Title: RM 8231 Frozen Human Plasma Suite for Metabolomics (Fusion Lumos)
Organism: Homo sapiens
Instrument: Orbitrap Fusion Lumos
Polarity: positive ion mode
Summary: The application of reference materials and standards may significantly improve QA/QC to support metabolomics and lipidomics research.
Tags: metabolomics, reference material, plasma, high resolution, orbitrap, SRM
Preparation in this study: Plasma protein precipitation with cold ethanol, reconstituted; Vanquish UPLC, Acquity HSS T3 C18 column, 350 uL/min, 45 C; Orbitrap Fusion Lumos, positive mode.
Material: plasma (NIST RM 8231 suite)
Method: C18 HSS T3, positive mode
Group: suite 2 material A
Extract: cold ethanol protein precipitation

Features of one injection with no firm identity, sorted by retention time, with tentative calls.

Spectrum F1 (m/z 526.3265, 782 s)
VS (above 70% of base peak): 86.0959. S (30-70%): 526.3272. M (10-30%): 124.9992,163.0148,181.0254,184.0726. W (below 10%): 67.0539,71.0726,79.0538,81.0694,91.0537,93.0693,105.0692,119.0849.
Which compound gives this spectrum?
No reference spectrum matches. Formula: undetermined. Small ions: 119.0849 C9H11+, 91.0537 C7H7+, 86.0959 C5H12N+.

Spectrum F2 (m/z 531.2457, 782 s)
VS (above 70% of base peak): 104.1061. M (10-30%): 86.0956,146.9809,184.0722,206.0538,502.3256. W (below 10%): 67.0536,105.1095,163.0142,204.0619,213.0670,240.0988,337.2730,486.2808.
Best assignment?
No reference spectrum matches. Formula: undetermined. Small ions: 104.1061 C5H14NO+, 86.0956 C5H12N+. Often a marker: 104.1061 (choline); isomers are possible.

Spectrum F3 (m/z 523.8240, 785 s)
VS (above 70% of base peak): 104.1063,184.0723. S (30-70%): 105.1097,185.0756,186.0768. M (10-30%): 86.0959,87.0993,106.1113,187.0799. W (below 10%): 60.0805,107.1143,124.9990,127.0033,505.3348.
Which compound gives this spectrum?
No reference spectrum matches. Formula: undetermined. Small ions: 104.1063 C5H14NO+, 86.0959 C5H12N+, 60.0805 C3H10N+. Often a marker: 104.1063 (choline); isomers are possible.
